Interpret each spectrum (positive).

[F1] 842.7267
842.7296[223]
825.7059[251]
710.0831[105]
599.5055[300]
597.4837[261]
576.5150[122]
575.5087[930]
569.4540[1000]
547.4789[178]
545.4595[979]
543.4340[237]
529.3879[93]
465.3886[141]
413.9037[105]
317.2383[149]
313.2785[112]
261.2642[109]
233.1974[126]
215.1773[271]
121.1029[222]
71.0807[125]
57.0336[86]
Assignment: Composition C53H96NO6+; not identified further. Eluted at 9.5 min.

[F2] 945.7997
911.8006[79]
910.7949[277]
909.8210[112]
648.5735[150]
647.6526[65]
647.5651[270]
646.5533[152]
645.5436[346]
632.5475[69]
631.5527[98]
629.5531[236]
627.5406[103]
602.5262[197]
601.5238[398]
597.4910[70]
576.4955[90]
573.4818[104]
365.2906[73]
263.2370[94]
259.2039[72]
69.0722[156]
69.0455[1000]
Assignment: A weak lead: PE 49:1, C54H106NO8P, [M+NH4]+. Eluted at 9.5 min.

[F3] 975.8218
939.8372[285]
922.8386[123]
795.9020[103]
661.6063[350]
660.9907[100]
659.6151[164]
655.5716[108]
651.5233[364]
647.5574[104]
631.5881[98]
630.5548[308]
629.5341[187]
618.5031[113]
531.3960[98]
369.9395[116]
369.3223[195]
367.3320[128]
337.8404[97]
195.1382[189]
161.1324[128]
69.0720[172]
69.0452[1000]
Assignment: Fragments with one fitting formula: 161.1324 C12H17+, 69.0452 C3H5N2+. No confident formula. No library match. Eluted at 10.1 min.

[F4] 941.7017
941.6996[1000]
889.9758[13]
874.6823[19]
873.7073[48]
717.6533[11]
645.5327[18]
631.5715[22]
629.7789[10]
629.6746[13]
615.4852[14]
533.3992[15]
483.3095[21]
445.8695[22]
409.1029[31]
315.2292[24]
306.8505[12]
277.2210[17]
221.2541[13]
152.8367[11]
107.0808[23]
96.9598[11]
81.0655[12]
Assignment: Composition C59H98KO6+; not identified further. This ion alone may not settle the call. Eluted at 9.6 min.

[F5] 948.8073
948.8208[275]
932.7639[64] [C60H102NO6+]
931.7709[568] [C61H103O6+]
654.5526[156]
653.5497[1000] [C43H73O4+]
652.5377[67]
651.5292[510]
633.5890[64]
629.5463[73] [C41H73O4+]
625.5186[318] [C41H69O4+]
623.5043[213] [C41H67O4+]
597.4965[387]
595.4771[187] [C35H65NO6+•]
391.2975[75] [C28H39O+]
345.2834[65]
317.2805[143]
261.2238[81]
203.1457[65]
135.1180[79]
95.0849[200] [C7H11+]
69.0430[98]
45.0460[344]
Assignment: Composition C61H106NO6+; not identified further. Likely class: Glycerolipids. A better scan would help confirm this. (p = 0.95). Eluted at 10.0 min.

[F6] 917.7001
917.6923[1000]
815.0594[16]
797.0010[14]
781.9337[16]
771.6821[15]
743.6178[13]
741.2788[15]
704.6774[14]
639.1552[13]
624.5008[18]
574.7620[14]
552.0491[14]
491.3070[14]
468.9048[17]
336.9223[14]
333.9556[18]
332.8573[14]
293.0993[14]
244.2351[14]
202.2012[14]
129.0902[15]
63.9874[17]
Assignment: Composition C57H98KO6+; not identified further. This ion alone may not settle the call. Eluted at 10.0 min.

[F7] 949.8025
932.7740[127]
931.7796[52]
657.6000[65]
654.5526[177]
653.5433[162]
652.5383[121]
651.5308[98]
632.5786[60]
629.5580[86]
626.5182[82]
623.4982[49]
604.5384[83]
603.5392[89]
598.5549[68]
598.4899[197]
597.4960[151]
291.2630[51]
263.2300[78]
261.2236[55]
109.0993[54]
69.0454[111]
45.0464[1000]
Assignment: Ion formula probably C61H106NO6+. What was isolated is the M+1 isotope of that ion. Eluted at 10.0 min.

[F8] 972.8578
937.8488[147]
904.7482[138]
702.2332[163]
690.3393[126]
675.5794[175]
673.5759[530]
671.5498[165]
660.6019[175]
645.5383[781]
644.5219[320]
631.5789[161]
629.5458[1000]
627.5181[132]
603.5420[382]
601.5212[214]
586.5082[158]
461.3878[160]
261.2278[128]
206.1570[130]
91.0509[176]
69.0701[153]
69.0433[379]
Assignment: Fragments with one fitting formula: 69.0701 C5H9+. No confident formula. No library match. Eluted at 10.0 min.

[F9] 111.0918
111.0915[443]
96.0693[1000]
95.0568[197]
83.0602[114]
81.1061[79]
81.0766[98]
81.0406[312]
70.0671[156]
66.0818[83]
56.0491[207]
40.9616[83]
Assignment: Composition C6H11N2+; not identified further. Eluted at 9.5 min.

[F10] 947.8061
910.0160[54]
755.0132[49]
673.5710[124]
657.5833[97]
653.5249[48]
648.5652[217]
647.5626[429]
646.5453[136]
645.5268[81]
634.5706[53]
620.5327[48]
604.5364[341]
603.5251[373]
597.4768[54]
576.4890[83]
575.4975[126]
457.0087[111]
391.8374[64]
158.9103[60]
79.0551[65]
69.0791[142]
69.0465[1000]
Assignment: Ion formula probably C60H108NaO6+. Eluted at 10.0 min.

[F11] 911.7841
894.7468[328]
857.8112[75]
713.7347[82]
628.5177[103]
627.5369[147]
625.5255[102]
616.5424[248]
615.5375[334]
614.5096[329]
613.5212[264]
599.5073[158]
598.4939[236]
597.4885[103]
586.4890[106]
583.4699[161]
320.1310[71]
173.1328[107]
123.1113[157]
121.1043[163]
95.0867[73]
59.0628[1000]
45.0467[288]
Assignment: Ion formula probably C57H103N2O6+. This ion alone may not settle the call. Eluted at 10.1 min.

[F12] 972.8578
938.8399[190]
937.8221[699] [C61H109O6+]
935.9852[98]
676.5899[84]
675.5503[83]
674.5754[92]
673.5730[177] [C43H77O5+]
659.6021[1000]
657.5792[143] [C43H77O4+]
645.5472[438]
629.5365[198]
628.5389[112] [C41H72O4+•]
627.5381[169]
602.5247[137] [C39H70O4+•]
601.5248[105]
599.5149[166]
367.3219[401] [C26H41N+•]
335.2496[127]
275.2641[133]
265.2517[123] [C18H33O+]
261.2139[90]
45.0442[177]
Assignment: Ion formula probably C61H114NO7+. This spectrum alone may not be enough to confirm it. (p = 0.62). Eluted at 9.7 min.

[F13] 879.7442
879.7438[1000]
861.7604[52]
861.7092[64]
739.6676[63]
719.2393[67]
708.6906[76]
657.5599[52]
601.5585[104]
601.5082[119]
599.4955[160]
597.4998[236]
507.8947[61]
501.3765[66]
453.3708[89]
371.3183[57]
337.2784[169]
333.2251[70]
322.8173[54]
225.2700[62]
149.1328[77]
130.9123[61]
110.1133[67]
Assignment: Ion formula probably C57H99O6+. Eluted at 9.9 min.

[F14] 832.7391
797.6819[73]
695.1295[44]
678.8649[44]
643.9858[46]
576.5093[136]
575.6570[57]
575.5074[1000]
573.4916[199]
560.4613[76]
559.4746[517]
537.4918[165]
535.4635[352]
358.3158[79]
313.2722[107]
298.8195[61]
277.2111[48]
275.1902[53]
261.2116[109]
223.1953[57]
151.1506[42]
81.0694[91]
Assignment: Composition C52H98NO6+; not identified further. Eluted at 10.1 min.

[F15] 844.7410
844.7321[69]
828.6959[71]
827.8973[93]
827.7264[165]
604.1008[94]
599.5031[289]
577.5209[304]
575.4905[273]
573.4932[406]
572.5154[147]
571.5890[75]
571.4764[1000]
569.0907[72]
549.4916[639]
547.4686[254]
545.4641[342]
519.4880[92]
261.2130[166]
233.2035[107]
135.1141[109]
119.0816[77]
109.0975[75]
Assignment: Composition C53H98NO6+; not identified further. Eluted at 9.9 min.

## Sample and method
Organism: Arabidopsis thaliana
Genotype: transgenic line 133 (introduced gene)
Method: Q-TOF positive MS/MS
Data set: Metabolomics Workbench ST000320 - GNPS - Single treatment gene impact on Arabidopsis metabolites
MassIVE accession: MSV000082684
